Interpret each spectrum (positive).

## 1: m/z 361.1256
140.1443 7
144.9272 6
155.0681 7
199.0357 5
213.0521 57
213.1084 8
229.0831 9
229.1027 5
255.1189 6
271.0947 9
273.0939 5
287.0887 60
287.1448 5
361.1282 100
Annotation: Neutral losses: C5H8O4 to 229.0831. Fragments with one fitting formula: 140.1443 C9H18N+. Formula: undetermined. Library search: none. Elutes at 206 s.

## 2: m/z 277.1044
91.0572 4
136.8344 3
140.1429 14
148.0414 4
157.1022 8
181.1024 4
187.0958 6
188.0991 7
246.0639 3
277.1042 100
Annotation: Neutral losses: CH5N to 246.0639. Formula: undetermined. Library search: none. Elutes at 206 s.

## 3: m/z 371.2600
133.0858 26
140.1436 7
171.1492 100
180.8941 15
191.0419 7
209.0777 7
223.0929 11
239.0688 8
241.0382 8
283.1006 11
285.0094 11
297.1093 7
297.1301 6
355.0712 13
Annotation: Fragments with one fitting formula: 140.1436 C9H18N+. Formula: undetermined. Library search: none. Elutes at 208 s.

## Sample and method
Source: Homo sapiens
MS platform: LTQ Orbitrap Velos
Sample metadata: method: lipidomics LC-MS/MS positive mode, HSS T3 column, LTQ Orbitrap Velos; material: primary human airway epithelial cells; time: 12 h; treatment: icMERS-CoV infection
Title: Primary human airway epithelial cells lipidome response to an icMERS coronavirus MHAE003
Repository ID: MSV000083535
